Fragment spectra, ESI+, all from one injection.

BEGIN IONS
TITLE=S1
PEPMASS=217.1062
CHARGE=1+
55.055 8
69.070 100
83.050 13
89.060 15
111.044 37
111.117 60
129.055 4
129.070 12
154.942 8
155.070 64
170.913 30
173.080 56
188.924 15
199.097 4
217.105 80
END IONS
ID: Tentative formulas, best first: C10H17O5+, score 0.89. Top candidate: [M+H]+ of C10H16O5. If C10H17O5+: peaks explained: 199.097 C10H15O4+, 173.080 C8H13O4+, 155.070 C8H11O3+, 129.055 C6H9O3+, 111.117 C8H15+, 111.044 C6H7O2+, 89.060 C4H9O2+, 83.050 C5H7O+, 69.070 C5H9+, 55.055 C4H7+. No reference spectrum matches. Retention time: 2.3 min.

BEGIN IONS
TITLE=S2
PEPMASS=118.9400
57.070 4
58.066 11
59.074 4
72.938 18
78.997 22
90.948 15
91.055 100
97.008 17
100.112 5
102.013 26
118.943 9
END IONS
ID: No formula scored well. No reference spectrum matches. Retention time: 2.3 min.

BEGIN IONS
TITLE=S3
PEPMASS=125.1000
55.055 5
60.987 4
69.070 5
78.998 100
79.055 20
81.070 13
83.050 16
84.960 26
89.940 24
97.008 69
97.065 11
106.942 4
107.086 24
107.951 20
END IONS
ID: No formula scored well. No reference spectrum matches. Retention time: 2.3 min.

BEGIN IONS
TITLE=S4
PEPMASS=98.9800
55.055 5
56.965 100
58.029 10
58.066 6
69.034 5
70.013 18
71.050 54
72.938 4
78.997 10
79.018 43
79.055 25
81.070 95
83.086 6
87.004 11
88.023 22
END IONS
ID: No formula scored well. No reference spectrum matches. Retention time: 2.2 min.

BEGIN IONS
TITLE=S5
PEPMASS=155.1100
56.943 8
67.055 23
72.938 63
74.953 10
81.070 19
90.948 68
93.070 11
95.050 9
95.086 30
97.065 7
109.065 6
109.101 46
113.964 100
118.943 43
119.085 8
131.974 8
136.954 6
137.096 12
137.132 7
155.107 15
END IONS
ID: No formula scored well. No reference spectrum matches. Retention time: 2.3 min.

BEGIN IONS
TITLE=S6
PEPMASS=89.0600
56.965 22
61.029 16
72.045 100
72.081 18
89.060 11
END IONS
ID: Neutral losses: C2H4 to 61.029. Fragments with one fitting formula: 61.029 C2H5O2+. No formula scored well. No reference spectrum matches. Retention time: 2.3 min.

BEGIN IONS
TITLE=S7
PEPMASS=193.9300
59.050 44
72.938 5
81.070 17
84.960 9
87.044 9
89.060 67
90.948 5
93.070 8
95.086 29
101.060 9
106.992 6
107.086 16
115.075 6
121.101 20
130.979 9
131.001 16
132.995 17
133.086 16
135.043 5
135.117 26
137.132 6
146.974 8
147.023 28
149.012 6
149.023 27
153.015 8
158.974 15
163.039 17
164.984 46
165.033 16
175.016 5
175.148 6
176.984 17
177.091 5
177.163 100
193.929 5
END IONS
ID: No formula scored well. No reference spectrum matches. Retention time: 2.2 min.

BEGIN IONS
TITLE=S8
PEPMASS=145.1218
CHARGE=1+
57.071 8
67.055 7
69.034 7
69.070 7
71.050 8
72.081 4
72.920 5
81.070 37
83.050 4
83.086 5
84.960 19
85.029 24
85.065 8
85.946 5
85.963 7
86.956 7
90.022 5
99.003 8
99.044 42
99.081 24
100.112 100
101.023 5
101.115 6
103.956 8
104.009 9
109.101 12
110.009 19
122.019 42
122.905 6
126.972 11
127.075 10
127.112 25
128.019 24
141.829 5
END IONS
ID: C8H17O2+; most likely C8H16O2 as [M+H]+. No structure assigned. Some main peaks are unassigned, so the spectrum may be mixed. Retention time: 2.2 min.

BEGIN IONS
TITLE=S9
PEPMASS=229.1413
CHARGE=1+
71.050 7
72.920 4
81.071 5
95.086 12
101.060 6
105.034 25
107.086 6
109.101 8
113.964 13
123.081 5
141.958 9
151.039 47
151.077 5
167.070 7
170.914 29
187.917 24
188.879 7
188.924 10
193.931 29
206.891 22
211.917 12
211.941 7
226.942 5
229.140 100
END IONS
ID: Best ion formula, uncertain: C10H22NaO4+. Retention time: 2.3 min.

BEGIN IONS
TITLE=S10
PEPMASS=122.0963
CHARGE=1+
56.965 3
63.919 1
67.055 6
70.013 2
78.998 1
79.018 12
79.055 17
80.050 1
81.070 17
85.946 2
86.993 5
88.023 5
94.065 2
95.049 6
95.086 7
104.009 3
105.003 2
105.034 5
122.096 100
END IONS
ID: The ion is C8H12N+. This scan alone may not settle the call. Retention time: 2.2 min.
Peak assignments: 67.055 C5H7+ (loss of C3H5N); 79.055 C6H7+ (loss of C2H5N); 80.050 C5H6N+ (loss of C3H6); 81.070 C6H9+ (loss of C2H3N); 94.065 C6H8N+ (loss of C2H4); 95.086 C7H11+ (loss of HCN); 122.096 C8H12N+ (precursor)

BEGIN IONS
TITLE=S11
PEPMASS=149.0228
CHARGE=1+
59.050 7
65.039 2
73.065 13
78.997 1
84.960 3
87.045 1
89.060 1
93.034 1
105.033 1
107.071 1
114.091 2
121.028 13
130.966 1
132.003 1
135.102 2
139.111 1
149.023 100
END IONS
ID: The ion is C8H5O3+. Retention time: 2.2 min.

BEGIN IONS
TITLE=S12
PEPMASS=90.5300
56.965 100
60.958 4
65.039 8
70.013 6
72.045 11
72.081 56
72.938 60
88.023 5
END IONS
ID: No formula scored well. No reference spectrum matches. Retention time: 2.2 min.

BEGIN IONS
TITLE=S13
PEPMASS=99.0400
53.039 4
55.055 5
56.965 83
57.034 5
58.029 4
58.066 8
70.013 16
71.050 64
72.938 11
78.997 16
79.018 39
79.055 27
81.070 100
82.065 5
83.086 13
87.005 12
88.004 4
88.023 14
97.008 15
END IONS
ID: No formula scored well. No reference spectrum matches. Retention time: 2.2 min.

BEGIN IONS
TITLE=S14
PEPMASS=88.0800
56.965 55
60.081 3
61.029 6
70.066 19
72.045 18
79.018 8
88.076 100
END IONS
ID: No formula scored well. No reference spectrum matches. Retention time: 2.3 min.

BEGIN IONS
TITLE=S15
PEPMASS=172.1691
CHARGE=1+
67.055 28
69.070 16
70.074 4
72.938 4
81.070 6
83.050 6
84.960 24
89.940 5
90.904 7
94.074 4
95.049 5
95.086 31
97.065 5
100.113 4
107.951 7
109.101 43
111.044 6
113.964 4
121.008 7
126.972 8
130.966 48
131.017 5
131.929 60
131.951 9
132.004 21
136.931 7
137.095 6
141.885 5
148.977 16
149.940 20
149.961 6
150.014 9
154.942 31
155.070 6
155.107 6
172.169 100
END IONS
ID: Best ion formula, uncertain: C10H22NO+. Retention time: 2.3 min.

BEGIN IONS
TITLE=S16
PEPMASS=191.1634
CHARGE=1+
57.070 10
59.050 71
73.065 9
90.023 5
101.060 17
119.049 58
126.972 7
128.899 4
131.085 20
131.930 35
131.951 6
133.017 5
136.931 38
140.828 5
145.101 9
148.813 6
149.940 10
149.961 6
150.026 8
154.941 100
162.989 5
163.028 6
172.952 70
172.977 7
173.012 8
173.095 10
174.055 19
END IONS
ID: Best ion formula, uncertain: C10H23O3+. Some main peaks are unassigned, so the spectrum may be mixed. Retention time: 2.3 min.

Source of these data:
Organisms in the study include: Bacteria, Fungi
Mass spectrometer: Q Exactive Plus
Material: building material coupon swab
Setting: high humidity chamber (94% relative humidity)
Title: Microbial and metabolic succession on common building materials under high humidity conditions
